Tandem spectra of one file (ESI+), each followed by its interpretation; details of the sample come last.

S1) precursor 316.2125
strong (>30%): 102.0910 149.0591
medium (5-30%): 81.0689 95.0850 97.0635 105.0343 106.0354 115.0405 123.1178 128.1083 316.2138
Tentative composition C16H30NO5+. This scan alone may not settle the call. Confidence 0.84. RT 125 s.
Peaks: m/z 81.0689 C6H9+; m/z 95.0850 C7H11+; m/z 105.0343 C7H5O+; m/z 149.0591 C9H9O2+; m/z 316.2138 C16H30NO5+ precursor

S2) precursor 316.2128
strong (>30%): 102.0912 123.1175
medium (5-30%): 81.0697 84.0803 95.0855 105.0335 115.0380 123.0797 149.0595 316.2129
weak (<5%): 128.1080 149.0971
C16H30NO5+; most likely C16H29NO5 as [M+H]+. No structure assigned. Class: Fatty Acyls. Confidence 0.89. RT 131 s.
Possible structures for C16H29NO5 [M+H]+ (probability): 21% COC(=O)CCC(=O)OCCN1C(C)(C)CC(O)CC1(C)C; 6% COC(=O)CCC(=O)OC1CC(C)(C)N(CCO)C(C)(C)C1 (in silico); 73% none of these
Peaks: m/z 81.0697 C6H9+; m/z 84.0803 C5H10N+; m/z 95.0855 C7H11+; m/z 102.0912 C5H12NO+; m/z 105.0335 C7H5O+; m/z 115.0380 C5H7O3+; m/z 123.0797 C8H11O+; m/z 123.1175 C9H15+; m/z 149.0595 C9H9O2+; m/z 316.2129 C16H30NO5+ precursor

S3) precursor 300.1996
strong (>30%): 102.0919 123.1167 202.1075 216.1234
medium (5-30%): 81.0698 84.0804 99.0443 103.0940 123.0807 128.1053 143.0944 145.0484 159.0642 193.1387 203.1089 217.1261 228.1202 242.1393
Likely magnesium adduct ion: MgC12H31NO4Na+. Confidence 0.56. RT 155 s.

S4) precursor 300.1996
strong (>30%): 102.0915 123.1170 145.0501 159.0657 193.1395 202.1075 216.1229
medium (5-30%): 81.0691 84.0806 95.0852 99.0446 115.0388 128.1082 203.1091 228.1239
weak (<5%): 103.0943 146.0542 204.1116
Likely magnesium adduct ion: MgC12H31NO4Na+. Confidence 0.56. RT 157 s.

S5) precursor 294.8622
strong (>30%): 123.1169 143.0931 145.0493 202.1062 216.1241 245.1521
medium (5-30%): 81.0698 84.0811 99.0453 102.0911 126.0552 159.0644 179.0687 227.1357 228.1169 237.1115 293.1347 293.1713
Small ions: 84.0811 C5H10N+, 81.0698 C6H9+. No confident formula. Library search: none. RT 159 s.

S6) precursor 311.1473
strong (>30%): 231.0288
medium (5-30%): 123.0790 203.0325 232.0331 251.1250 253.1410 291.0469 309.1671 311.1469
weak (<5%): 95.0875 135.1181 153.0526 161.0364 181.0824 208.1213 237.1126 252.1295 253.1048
Tentative composition C14H24NaO6+. This spectrum alone may not be enough to confirm it. Much of the strong signal is not assigned to this ion. RT 174 s.

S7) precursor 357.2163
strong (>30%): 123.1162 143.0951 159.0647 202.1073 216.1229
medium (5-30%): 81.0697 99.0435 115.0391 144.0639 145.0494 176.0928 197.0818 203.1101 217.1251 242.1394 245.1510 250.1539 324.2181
Likely magnesium adduct ion: MgC17H34N2O2Cl+. Confidence 0.51. RT 176 s.

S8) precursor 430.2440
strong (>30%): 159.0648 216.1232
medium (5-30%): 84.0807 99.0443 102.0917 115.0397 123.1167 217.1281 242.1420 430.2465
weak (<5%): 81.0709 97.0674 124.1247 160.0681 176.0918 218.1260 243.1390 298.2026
[M+H]+ of C21H35NO8, probably COC(=O)CCC(=O)OCCN1C(C)(C)CC(OC(=O)CCC(=O)OC)CC1(C)C. Class: Carboxylic acids and derivatives. Confidence 0.78. RT 178 s.
Possible structures for C21H35NO8 [M+H]+ (probability): 78% COC(=O)CCC(=O)OCCN1C(C)(C)CC(OC(=O)CCC(=O)OC)CC1(C)C; 22% none of these
Peaks: m/z 84.0807 C5H10N+ tetrahydropyridinium (piperidine type); m/z 99.0443 C5H7O2+; m/z 102.0917 C5H12NO+; m/z 115.0397 C5H7O3+ (*C(=O)CCC(=O)OC); m/z 123.1167 C9H15+; m/z 159.0648 C7H11O4+ (*CCOC(=O)CCC(=O)OC); m/z 216.1232 C10H18NO4+; m/z 430.2465 C21H36NO8+ precursor

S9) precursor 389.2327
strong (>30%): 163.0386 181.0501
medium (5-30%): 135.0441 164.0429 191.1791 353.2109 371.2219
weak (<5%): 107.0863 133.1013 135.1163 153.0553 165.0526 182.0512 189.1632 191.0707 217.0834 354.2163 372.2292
Tentatively Mer-NF5003E, CC1CCC2C(C)(C)C(O)CCC2(C)C12Cc1c(O)cc(CO)c(C=O)c1O2 or a related isomer (C23H32O5, [M+H]+). Confidence 0.62. RT 261 s.
Possible structures for C23H32O5 [M+H]+ (probability): 36% Mer-NF5003E, CC1CCC2C(C)(C)C(O)CCC2(C)C12Cc1c(O)cc(CO)c(C=O)c1O2; 19% Myrothecisin D, CC1CCC2C(=CCC(O)C2(C)C)C1(C)Cc1c(O)cc(CO)c(C=O)c1O; 13% CC1CCC2C(C)(C)C(O)CCC2(C)C12Cc1c(cc(CO)c(C=O)c1O)O2; 32% none of these
Peaks: m/z 135.0441 C8H7O2+; m/z 163.0386 C9H7O3+; m/z 181.0501 C9H9O4+; m/z 189.1632 C14H21+; m/z 191.1791 C14H23+; m/z 353.2109 C23H29O3+; m/z 371.2219 C23H31O4+

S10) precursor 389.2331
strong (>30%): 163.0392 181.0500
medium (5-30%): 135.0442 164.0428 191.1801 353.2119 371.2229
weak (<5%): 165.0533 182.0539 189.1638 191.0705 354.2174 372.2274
Tentatively Mer-NF5003E, CC1CCC2C(C)(C)C(O)CCC2(C)C12Cc1c(O)cc(CO)c(C=O)c1O2 or a related isomer (C23H32O5, [M+H]+). Confidence 0.62. RT 263 s.
Possible structures for C23H32O5 [M+H]+ (probability): 36% Mer-NF5003E, CC1CCC2C(C)(C)C(O)CCC2(C)C12Cc1c(O)cc(CO)c(C=O)c1O2; 19% Myrothecisin D, CC1CCC2C(=CCC(O)C2(C)C)C1(C)Cc1c(O)cc(CO)c(C=O)c1O; 13% CC1CCC2C(C)(C)C(O)CCC2(C)C12Cc1c(cc(CO)c(C=O)c1O)O2; 32% none of these
Peaks: m/z 135.0442 C8H7O2+; m/z 163.0392 C9H7O3+; m/z 181.0500 C9H9O4+; m/z 191.1801 C14H23+; m/z 353.2119 C23H29O3+; m/z 371.2229 C23H31O4+

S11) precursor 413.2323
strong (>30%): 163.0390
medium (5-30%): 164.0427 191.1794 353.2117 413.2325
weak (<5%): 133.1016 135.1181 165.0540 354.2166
Tentatively Stachybotrysin B, CC(=O)OC1CCC2(C)C(CCC(C)C23Cc2c(O)cc(CO)c(C=O)c2O3)C1(C)C or a related isomer (C25H34O6, [M+H-H2O]+). Confidence 0.61. RT 287 s.
Possible structures for C25H34O6 [M+H-H2O]+ (probability): 6% Stachybotrysin B, CC(=O)OC1CCC2(C)C(CCC(C)C23Cc2c(O)cc(CO)c(C=O)c2O3)C1(C)C; 5% Myrothecisin C, CC(=O)OC1CC=C2C(CCC(C)C2(C)Cc2c(O)cc(CO)c(C=O)c2O)C1(C)C; 89% none of these
Peaks: m/z 163.0390 C9H7O3+; m/z 191.1794 C14H23+; m/z 353.2117 C23H29O3+; m/z 413.2325 C25H33O5+ precursor

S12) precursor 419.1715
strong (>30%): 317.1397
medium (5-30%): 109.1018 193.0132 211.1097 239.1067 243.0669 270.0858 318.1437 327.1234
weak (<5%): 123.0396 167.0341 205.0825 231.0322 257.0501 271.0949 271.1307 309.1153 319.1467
Tentative composition C22H27O8+. This scan alone may not settle the call. RT 289 s.

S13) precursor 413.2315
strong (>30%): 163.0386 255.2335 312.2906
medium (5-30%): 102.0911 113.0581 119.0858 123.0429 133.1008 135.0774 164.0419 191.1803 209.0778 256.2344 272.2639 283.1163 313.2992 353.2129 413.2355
Tentative composition C25H33O5+. This scan alone may not settle the call. RT 289 s.

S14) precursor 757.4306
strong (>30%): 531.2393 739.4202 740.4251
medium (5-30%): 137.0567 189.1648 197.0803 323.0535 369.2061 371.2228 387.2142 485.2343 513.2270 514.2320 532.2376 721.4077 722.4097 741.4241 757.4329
C46H61O9+; most likely C46H60O9 as [M+H]+. No structure assigned. This scan alone may not settle the call. Confidence 0.77. RT 304 s.
Peaks: m/z 323.0535 C18H11O6+; m/z 369.2061 C23H29O4+; m/z 371.2228 C23H31O4+; m/z 513.2270 C32H33O6+; m/z 531.2393 C32H35O7+; m/z 721.4077 C46H57O7+; m/z 739.4202 C46H59O8+; m/z 740.4251 C46H60O8+•; m/z 757.4329 C46H61O9+ precursor

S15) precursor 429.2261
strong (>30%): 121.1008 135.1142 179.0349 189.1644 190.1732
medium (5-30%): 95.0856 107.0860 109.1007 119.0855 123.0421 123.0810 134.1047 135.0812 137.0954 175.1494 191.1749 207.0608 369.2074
Small ions: 123.0810 C8H11O+, 121.1008 C9H13+, 119.0855 C9H11+, 109.1007 C8H13+, 107.0860 C8H11+, 95.0856 C7H11+. No confident formula. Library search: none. RT 308 s.

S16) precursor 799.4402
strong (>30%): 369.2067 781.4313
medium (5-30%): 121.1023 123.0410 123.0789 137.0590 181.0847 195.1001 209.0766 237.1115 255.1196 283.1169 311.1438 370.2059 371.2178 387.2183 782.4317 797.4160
Composition C48H63O10+; not identified further. This scan alone may not settle the call. RT 318 s.

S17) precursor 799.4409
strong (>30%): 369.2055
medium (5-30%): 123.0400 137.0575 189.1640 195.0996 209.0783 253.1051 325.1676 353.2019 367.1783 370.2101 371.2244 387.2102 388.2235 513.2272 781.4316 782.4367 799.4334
C48H63O10+; most likely C48H62O10 as [M+H]+. No structure assigned. This scan alone may not settle the call. Confidence 0.83. RT 326 s.
Peaks: m/z 189.1640 C14H21+; m/z 369.2055 C23H29O4+; m/z 387.2102 C30H27+; m/z 513.2272 C32H33O6+; m/z 781.4316 C48H61O9+; m/z 799.4334 C48H63O10+ precursor

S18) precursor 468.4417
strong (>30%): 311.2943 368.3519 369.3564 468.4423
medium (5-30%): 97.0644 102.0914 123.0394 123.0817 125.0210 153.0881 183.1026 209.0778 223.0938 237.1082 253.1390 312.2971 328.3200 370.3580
Composition C29H58NO3+; not identified further. This scan alone may not settle the call. Confidence 0.93. RT 333 s.
Possible structures for C29H57NO3 [M+H]+ (probability): 11% CCCCCCCCCCCCCCCCCC(=O)OCCN1C(C)(C)CC(O)CC1(C)C; 89% none of these
Peaks: m/z 97.0644 C6H9O+; m/z 102.0914 C5H12NO+; m/z 311.2943 C20H39O2+; m/z 328.3200 C20H42NO2+; m/z 368.3519 C23H46NO2+; m/z 468.4423 C29H58NO3+ precursor

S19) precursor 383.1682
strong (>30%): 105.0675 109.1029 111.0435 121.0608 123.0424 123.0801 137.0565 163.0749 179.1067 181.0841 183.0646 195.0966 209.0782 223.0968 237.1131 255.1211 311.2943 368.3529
Tentative composition C17H28NaO8+. Confidence 0.54. RT 337 s.
Peaks: m/z 111.0435 C6H7O2+; m/z 123.0801 C8H11O+; m/z 163.0749 C10H11O2+; m/z 179.1067 C11H15O2+; m/z 183.0646 C9H11O4+; m/z 223.0968 C12H15O4+; m/z 255.1211 C11H20NaO5+

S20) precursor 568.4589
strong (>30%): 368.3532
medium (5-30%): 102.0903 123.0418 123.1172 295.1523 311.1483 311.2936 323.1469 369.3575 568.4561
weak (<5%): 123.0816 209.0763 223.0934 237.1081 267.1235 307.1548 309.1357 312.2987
C33H62NO6+; most likely C33H61NO6 as [M+H]+. No structure assigned. Confidence 0.80. RT 338 s.
Possible structures for C33H61NO6 [M+H]+ (probability): 21% CCCCCCCCCCCCCCCCCC(=O)OCCN1C(C)(C)CC(OC(=O)CCC(=O)O)CC1(C)C (in silico); 79% none of these
Peaks: m/z 102.0903 C5H12NO+; m/z 123.1172 C9H15+; m/z 267.1235 C14H19O5+; m/z 311.1483 C16H23O6+; m/z 311.2936 C20H39O2+; m/z 368.3532 C23H46NO2+; m/z 568.4561 C33H62NO6+ precursor

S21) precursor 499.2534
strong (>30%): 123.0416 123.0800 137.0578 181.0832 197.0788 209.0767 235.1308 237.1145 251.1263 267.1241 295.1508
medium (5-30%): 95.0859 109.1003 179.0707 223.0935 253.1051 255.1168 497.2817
Small ions: 109.1003 C8H13+, 95.0859 C7H11+. No confident formula. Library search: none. RT 366 s.

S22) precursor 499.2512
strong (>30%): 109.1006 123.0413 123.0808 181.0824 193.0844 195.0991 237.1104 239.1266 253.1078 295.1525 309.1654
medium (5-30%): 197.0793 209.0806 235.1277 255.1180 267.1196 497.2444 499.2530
Small ions: 123.0808 C8H11O+, 109.1006 C8H13+. No confident formula. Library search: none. RT 370 s.

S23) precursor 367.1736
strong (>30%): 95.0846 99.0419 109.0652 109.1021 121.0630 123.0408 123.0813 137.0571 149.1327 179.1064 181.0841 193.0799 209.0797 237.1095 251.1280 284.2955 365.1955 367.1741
Tentative composition C19H27O7+. This scan alone may not settle the call. Much of the strong signal is not assigned to this ion. RT 373 s.

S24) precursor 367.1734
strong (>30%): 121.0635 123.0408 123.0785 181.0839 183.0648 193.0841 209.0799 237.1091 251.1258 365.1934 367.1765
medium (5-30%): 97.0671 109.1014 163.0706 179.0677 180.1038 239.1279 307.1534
Tentative composition C17H28NaO7+. This scan alone may not settle the call. Confidence 0.76. RT 374 s.
Peaks: m/z 109.1014 C8H13+; m/z 123.0785 C6H12NaO+; m/z 179.0677 C8H12NaO3+; m/z 183.0648 C9H11O4+; m/z 193.0841 C9H14NaO3+; m/z 239.1279 C13H19O4+; m/z 251.1258 C12H20NaO4+; m/z 307.1534 C17H23O5+; m/z 367.1765 C17H28NaO7+ precursor

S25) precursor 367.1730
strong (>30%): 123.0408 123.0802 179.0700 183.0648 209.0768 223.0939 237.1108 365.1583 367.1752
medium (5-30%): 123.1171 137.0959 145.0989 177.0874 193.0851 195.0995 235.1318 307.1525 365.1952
Tentative composition C17H28NaO7+. This scan alone may not settle the call. Confidence 0.76. RT 377 s.
Peaks: m/z 123.0802 C8H11O+; m/z 123.1171 C9H15+; m/z 137.0959 C9H13O+; m/z 179.0700 C10H11O3+; m/z 183.0648 C9H11O4+; m/z 193.0851 C11H13O3+; m/z 223.0939 C10H16NaO4+; m/z 235.1318 C14H19O3+; m/z 307.1525 C15H24NaO5+; m/z 367.1752 C17H28NaO7+ precursor

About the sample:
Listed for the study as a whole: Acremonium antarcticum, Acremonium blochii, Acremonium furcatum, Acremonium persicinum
MS platform: impact HD
Preparation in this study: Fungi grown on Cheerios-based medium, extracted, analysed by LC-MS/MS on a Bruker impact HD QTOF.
Medium: Cheerios-based medium
Method: LC-MS/MS, Bruker impact HD
Study: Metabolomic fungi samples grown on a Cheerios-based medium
Tags: Metabolomic, fungi, Microbes, Cheerios
